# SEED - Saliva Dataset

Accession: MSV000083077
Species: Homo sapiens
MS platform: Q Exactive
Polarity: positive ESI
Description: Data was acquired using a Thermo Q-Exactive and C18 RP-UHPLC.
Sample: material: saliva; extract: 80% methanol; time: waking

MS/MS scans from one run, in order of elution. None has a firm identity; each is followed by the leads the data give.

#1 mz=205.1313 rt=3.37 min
84.045	4	C4H6NO+ loss of C6H12NNa
95.049	3
120.081	17	C8H10N+ loss of C2H8NNaO
126.055	7
138.055	5
144.067	3
145.102	6
178.121	76	C9H17NNaO+ loss of HCN
188.071	3
205.132	100	C10H18N2NaO+ (precursor)
Result: Ion formula C10H18N2NaO+; adduct and structure open. A better scan would help confirm this. Confidence 0.92.

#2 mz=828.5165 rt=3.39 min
70.066	37
81.034	3
84.045	6
86.096	6
87.044	20	C4H7O2+
89.060	100	C4H9O2+
131.071	5	C6H11O3+
133.086	56	C6H13O3+
177.112	13	C8H17O4+
183.149	6
Result: Best ion formula, uncertain: C36H78NO19+. Confidence 0.81.

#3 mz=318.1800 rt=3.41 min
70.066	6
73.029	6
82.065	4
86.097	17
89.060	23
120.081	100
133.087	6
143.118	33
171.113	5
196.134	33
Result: Low-mass fragments fit 171.113 C8H15N2O2+, 143.118 C7H15N2O+, 120.081 C8H10N+, 89.060 C4H9O2+, 86.097 C5H12N+, 73.029 C3H5O2+, 70.066 C4H8N+. Possible markers: 120.081 (phenylalanine immonium), 89.060 (polyethylene glycol unit), 86.097 (leucine or isoleucine immonium). No confident formula. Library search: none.
